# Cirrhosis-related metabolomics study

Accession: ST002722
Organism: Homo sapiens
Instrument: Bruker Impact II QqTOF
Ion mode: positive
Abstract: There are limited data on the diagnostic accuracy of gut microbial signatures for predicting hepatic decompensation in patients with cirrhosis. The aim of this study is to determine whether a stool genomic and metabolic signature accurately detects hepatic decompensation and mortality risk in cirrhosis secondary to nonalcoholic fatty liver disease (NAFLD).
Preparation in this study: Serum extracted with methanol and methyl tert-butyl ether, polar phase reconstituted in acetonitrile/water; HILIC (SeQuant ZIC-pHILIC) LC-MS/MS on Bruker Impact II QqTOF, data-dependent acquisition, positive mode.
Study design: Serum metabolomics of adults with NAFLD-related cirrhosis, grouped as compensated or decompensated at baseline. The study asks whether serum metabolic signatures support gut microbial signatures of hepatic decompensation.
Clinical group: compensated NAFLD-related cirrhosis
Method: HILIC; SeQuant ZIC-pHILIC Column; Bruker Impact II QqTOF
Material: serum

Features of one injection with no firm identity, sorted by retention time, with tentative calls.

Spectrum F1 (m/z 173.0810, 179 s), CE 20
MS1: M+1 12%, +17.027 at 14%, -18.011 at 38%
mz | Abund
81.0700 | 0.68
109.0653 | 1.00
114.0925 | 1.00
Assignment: Ion formula C8H13O4+; adduct and structure open. Another ion of the same compound would help confirm this. (p = 0.94).
Fragment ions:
m/z 81.0700 C6H9+ loss of C2H4O4
m/z 109.0653 C7H9O+ loss of CH2O2 + H2O

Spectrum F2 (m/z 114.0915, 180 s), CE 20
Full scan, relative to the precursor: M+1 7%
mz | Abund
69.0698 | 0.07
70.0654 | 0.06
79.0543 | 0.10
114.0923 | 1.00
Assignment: C6H12NO+; most likely C6H11NO as [M+H]+. No structure assigned. (p = 0.76).
Fragment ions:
m/z 69.0698 C5H9+ loss of CH3NO
m/z 70.0654 C4H8N+ loss of C2H4O
m/z 79.0543 C6H7+ loss of H2O + NH3
m/z 114.0923 precursor
Chance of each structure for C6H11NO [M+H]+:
4-amino-4-methylcyclopent-2-en-1-ol, CC1(N)C=CC(O)C1: 5%
Cyclohexanone oxime, ON=C1CCCCC1: 3%
5-aminobicyclo[2.1.1]hexan-2-ol, NC1C2CC(O)C1C2: 3%
not listed: 89%

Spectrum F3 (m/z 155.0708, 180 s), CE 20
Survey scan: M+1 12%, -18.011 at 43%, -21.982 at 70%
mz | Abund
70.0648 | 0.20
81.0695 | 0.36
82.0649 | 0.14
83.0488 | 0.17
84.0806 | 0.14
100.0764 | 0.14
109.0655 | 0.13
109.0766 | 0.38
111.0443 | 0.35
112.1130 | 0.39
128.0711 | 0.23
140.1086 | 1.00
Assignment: Mass differences fit CH2O2 to 109.0655, C2H2O3 to 81.0695.

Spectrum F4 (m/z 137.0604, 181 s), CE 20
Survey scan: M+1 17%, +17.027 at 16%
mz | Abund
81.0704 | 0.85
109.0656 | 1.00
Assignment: Ion formula C8H9O2+; adduct and structure open. May be an in-source fragment. (p = 0.95).
Fragment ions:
m/z 81.0704 C6H9+ loss of C2O2
m/z 109.0656 C7H9O+ loss of CO

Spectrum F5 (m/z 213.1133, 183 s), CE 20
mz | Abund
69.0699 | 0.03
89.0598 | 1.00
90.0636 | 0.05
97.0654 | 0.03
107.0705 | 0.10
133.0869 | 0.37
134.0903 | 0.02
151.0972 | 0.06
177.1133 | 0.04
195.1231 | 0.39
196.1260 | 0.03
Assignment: Ion formula probably C11H17O4+. May be an in-source fragment. (p = 0.80).
Fragment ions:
m/z 89.0598 C4H9O2+
m/z 107.0705 C4H11O3+
m/z 133.0869 C6H13O3+ loss of C5H4O

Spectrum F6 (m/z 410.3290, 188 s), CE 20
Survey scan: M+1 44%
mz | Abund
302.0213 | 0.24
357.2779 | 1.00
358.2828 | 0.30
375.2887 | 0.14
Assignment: C24H44NO4+; most likely C24H40O4 as [M+NH4]+. No structure assigned. Likely class: Steroids and steroid derivatives. (p = 0.77).
Fragment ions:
m/z 357.2779 C24H37O2+ loss of 2 H2O + NH3
m/z 375.2887 C24H39O3+ loss of H2O + NH3
Chance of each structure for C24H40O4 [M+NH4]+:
ChenoDeoxyCholic acid, CC(CCC(=O)O)C1CCC2C3C(O)CC4CC(O)CCC4(C)C3CCC12C: 27%
not listed: 73%

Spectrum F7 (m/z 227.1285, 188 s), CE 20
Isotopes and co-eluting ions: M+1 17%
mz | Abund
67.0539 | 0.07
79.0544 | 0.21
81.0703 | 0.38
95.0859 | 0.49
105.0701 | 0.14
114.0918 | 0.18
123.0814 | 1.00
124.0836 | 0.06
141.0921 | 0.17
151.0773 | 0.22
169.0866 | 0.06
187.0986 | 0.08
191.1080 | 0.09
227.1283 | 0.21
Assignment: C12H19O4+; most likely C12H18O4 as [M+H]+. No structure assigned. (p = 0.85).
Fragment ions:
m/z 67.0539 C5H7+
m/z 79.0544 C6H7+
m/z 81.0703 C6H9+
m/z 95.0859 C7H11+
m/z 105.0701 C8H9+
m/z 123.0814 C8H11O+
m/z 141.0921 C8H13O2+ loss of C4H6O2
m/z 151.0773 C9H11O2+ loss of C3H8O2
m/z 169.0866 C9H13O3+ loss of C3H6O
m/z 187.0986 C9H15O4+ loss of C3H4
m/z 191.1080 C12H15O2+ loss of 2 H2O
m/z 227.1283 precursor

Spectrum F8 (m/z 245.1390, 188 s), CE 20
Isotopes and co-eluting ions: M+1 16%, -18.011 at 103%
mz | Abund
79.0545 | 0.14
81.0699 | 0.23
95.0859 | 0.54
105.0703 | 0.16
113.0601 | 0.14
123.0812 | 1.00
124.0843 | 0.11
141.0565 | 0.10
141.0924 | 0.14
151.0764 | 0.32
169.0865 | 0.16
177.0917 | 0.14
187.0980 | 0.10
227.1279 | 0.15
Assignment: C12H21O5+; most likely C12H20O5 as [M+H]+. No structure assigned. (p = 0.71).
Fragment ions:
m/z 79.0545 C6H7+
m/z 81.0699 C6H9+
m/z 95.0859 C7H11+
m/z 105.0703 C8H9+
m/z 113.0601 C6H9O2+
m/z 123.0812 C8H11O+
m/z 141.0565 C7H9O3+
m/z 141.0924 C8H13O2+
m/z 151.0764 C9H11O2+ loss of C3H10O3
m/z 169.0865 C9H13O3+ loss of C3H8O2
m/z 177.0917 C11H13O2+ loss of CH8O3
m/z 187.0980 C9H15O4+ loss of C3H6O
m/z 227.1279 C12H19O4+ loss of H2O

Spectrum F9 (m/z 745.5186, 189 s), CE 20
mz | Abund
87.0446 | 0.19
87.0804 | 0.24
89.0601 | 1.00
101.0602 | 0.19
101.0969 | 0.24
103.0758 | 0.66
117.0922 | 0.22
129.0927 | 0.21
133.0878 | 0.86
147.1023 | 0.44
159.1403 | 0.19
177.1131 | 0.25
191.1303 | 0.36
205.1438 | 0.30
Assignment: Low-mass fragments fit 159.1403 C9H19O2+, 89.0601 C4H9O2+, 87.0446 C4H7O2+. Commonly read as 89.0601 (polyethylene glycol unit), though other structures fit. The spectrum may be mixed.

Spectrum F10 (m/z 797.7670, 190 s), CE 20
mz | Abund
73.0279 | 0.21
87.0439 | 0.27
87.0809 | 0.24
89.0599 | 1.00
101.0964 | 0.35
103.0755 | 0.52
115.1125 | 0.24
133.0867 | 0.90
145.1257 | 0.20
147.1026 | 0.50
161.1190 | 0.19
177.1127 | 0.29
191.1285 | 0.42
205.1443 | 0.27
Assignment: Low-mass fragments fit 89.0599 C4H9O2+, 87.0439 C4H7O2+, 73.0279 C3H5O2+. Commonly read as 89.0599 (polyethylene glycol unit), though other structures fit. The spectrum may be mixed.

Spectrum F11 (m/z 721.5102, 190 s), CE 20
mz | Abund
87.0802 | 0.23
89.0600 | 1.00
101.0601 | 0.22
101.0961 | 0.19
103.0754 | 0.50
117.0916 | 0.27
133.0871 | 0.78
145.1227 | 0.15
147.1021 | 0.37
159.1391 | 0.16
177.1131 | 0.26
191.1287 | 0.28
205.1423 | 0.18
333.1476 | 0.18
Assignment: Ranked ion formulas (unconfirmed): C38H73O12+ (100% of fragment height). Low-mass fragments fit 89.0600 C4H9O2+. Commonly read as 89.0600 (polyethylene glycol unit), though other structures fit. The spectrum may be mixed.

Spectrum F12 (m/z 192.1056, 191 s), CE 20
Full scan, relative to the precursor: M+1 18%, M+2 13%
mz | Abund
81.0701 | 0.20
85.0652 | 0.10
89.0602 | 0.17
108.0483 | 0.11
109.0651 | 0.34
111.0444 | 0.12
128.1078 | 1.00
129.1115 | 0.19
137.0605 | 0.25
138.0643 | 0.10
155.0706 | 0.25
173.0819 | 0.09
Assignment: Ranked ion formulas (unconfirmed): C8H18NO2S+ (56% of fragment height). Low-mass fragments fit 89.0602 C4H9O2+. Commonly read as 89.0602 (polyethylene glycol unit), though other structures fit.

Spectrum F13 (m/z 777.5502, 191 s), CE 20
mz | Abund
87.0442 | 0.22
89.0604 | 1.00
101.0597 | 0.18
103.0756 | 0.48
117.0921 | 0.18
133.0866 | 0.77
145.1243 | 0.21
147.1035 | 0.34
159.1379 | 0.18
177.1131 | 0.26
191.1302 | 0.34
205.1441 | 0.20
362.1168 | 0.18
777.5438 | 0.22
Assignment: Low-mass fragments fit 89.0604 C4H9O2+, 87.0442 C4H7O2+. Commonly read as 89.0604 (polyethylene glycol unit), though other structures fit. The spectrum may be mixed.

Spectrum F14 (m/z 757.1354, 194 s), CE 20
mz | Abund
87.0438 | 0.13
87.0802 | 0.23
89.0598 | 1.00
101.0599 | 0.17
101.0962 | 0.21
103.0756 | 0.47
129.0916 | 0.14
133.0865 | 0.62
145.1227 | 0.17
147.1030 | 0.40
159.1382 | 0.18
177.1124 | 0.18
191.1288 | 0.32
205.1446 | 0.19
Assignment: Ranked ion formulas (unconfirmed): C45H25O12+ (100% of fragment height); C38H29O17+ (100% of fragment height); C27H33O25+ (100% of fragment height). Low-mass fragments fit 89.0598 C4H9O2+, 87.0438 C4H7O2+. Commonly read as 89.0598 (polyethylene glycol unit), though other structures fit. The spectrum may be mixed.

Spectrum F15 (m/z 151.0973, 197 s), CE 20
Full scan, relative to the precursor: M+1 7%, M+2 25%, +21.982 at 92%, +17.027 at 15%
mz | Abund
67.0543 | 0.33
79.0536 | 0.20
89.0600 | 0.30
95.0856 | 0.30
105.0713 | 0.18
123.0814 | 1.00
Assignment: Ion formula C6H15O4+; adduct and structure open. Much of the strong signal is not assigned to this ion.

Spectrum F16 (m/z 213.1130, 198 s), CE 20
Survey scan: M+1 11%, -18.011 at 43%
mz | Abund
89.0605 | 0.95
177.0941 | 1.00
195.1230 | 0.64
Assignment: Ion formula probably C11H17O4+. May be an in-source fragment.

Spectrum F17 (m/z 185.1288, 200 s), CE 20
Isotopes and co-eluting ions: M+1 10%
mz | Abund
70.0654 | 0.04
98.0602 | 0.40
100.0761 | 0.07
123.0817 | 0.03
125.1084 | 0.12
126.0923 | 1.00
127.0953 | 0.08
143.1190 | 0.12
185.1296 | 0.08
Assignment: Likely N-[3-(2-oxopyrrolidin-1-yl)propyl]acetamide, CC(=O)NCCCN1CCCC1=O (C9H16N2O2, [M+H]+). Likely class: Pyrrolidines. (p = 0.77).
Fragment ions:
m/z 70.0654 C4H8N+ pyrrolinium (proline/pyrrolidine immonium)
m/z 98.0602 C5H8NO+ loss of C4H9NO
m/z 100.0761 C5H10NO+ loss of C4H7NO
m/z 125.1084 C7H13N2+ loss of C2H4O2
m/z 126.0923 C7H12NO+ (piece *CCCN1CCCC1=O)
m/z 143.1190 C7H15N2O+ loss of C2H2O
m/z 185.1296 precursor
Chance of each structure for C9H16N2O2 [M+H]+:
N-[3-(2-oxopyrrolidin-1-yl)propyl]acetamide, CC(=O)NCCCN1CCCC1=O: 77%
not listed: 23%

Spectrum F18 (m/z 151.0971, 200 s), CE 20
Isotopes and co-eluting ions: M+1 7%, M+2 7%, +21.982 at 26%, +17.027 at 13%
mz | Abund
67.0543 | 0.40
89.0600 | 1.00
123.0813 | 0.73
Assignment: C6H15O4+; most likely C6H14O4 as [M+H]+. No structure assigned. (p = 0.77).
Fragment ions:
m/z 67.0543 C5H7+ loss of CH8O4
m/z 89.0600 C4H9O2+ loss of C2H6O2
Chance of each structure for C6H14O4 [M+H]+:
Triethylene glycol, OCCOCCOCCO: 39%
not listed: 61%

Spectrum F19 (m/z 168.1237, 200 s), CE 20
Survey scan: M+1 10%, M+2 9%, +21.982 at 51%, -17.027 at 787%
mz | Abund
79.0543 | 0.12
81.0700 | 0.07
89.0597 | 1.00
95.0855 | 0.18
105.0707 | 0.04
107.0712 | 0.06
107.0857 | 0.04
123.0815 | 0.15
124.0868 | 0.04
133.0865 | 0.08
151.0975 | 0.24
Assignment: Likely Triethylene glycol, OCCOCCOCCO (C6H14O4, [M+NH4]+). Likely class: Organooxygen compounds. (p = 0.78).
Fragment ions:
m/z 79.0543 C6H7+ loss of H11NO4
m/z 89.0597 C4H9O2+ (piece *CCOCCO)
m/z 107.0712 C4H11O3+ (piece *OCCOCCO)
m/z 133.0865 C6H13O3+ loss of H2O + NH3
m/z 151.0975 C6H15O4+ loss of NH3
Chance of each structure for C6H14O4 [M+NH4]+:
Triethylene glycol, OCCOCCOCCO: 78%
not listed: 22%

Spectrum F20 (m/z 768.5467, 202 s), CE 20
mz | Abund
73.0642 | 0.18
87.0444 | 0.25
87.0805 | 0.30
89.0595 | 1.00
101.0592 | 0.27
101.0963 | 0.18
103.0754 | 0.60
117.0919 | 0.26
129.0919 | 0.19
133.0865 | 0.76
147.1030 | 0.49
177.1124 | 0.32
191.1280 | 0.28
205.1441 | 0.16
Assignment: Low-mass fragments fit 89.0595 C4H9O2+, 87.0444 C4H7O2+. Commonly read as 89.0595 (polyethylene glycol unit), though other structures fit. The spectrum may be mixed.

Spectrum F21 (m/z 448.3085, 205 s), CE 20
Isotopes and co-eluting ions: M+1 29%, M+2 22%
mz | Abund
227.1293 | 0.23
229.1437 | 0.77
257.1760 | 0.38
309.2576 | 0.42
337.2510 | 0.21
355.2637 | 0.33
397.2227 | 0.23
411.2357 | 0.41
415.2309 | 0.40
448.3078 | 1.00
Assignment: Ion formula C26H42NO5+; adduct and structure open. Likely class: Steroids and steroid derivatives. This scan alone may not settle the call. (p = 0.97).
Fragment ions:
m/z 227.1293 C12H19O4+
m/z 229.1437 C12H21O4+
m/z 257.1760 C14H25O4+
m/z 309.2576 C23H33+
m/z 337.2510 C24H33O+
m/z 355.2637 C24H35O2+ loss of C2H7NO3
m/z 448.3078 precursor

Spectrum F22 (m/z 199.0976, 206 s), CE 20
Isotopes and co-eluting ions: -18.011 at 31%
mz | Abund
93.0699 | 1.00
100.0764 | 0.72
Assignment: C10H15O4+; most likely C10H14O4 as [M+H]+. No structure assigned. This scan alone may not settle the call. (p = 0.90).
Fragment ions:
m/z 93.0699 C7H9+

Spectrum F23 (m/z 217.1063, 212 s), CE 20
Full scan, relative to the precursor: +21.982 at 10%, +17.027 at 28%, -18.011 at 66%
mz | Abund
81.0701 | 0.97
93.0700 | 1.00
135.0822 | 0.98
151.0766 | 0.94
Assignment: Ion formula probably C10H17O5+. Another ion of the same compound would help confirm this. (p = 0.64).
Fragment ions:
m/z 81.0701 C6H9+
m/z 93.0700 C7H9+
m/z 135.0822 C9H11O+ loss of CH6O4
m/z 151.0766 C9H11O2+ loss of CH6O3

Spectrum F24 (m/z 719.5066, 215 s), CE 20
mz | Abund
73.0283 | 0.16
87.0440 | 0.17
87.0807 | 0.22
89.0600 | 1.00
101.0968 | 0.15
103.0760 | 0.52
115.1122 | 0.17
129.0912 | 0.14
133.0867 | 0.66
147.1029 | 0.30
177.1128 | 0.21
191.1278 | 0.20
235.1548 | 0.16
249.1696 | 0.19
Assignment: Ranked ion formulas (unconfirmed): C42H71O9+ (100% of fragment height). Low-mass fragments fit 89.0600 C4H9O2+, 87.0440 C4H7O2+, 73.0283 C3H5O2+. Commonly read as 89.0600 (polyethylene glycol unit), though other structures fit. The spectrum may be mixed.

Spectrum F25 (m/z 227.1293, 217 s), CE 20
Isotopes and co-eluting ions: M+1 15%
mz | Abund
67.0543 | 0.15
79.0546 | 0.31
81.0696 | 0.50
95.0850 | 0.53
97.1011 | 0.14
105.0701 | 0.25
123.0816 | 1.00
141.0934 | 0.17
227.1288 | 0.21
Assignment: C12H19O4+; most likely C12H18O4 as [M+H]+. No structure assigned. (p = 0.84).
Fragment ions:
m/z 67.0543 C5H7+
m/z 79.0546 C6H7+
m/z 81.0696 C6H9+
m/z 95.0850 C7H11+
m/z 97.1011 C7H13+
m/z 105.0701 C8H9+
m/z 123.0816 C8H11O+
m/z 141.0934 C8H13O2+ loss of C4H6O2
m/z 227.1288 precursor

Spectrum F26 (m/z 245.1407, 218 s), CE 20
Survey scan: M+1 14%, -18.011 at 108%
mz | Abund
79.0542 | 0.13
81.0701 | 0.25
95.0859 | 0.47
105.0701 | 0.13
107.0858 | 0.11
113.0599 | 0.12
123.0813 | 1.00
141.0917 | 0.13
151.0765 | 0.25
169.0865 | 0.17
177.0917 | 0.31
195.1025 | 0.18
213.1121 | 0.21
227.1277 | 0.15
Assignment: Ion formula probably C12H21O5+. Another ion of the same compound would help confirm this. (p = 0.88).
Fragment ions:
m/z 79.0542 C6H7+
m/z 81.0701 C6H9+
m/z 95.0859 C7H11+
m/z 105.0701 C8H9+
m/z 107.0858 C8H11+
m/z 113.0599 C6H9O2+
m/z 123.0813 C8H11O+
m/z 141.0917 C8H13O2+
m/z 151.0765 C9H11O2+ loss of C3H10O3
m/z 169.0865 C9H13O3+ loss of C3H8O2
m/z 177.0917 C11H13O2+ loss of CH8O3
m/z 195.1025 C11H15O3+ loss of CH6O2
m/z 213.1121 C11H17O4+ loss of CH4O
m/z 227.1277 C12H19O4+ loss of H2O

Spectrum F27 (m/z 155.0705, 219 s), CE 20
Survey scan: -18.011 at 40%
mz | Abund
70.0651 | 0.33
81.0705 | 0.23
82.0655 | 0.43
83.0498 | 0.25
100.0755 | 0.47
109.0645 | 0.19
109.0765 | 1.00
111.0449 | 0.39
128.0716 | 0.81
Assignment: Mass differences fit CH2O2 to 109.0645, C2H2O3 to 81.0705.

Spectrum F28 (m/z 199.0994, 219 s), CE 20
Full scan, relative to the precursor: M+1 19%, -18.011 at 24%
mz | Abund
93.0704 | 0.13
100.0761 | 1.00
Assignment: Ion formula C10H15O4+; adduct and structure open. This scan alone may not settle the call. Much of the strong signal is not assigned to this ion.

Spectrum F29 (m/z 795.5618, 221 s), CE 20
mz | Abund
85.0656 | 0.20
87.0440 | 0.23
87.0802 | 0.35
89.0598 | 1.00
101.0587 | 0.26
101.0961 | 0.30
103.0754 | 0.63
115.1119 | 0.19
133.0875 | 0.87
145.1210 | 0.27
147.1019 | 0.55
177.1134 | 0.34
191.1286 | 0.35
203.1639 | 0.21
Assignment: Low-mass fragments fit 89.0598 C4H9O2+, 87.0440 C4H7O2+. Commonly read as 89.0598 (polyethylene glycol unit), though other structures fit. The spectrum may be mixed.
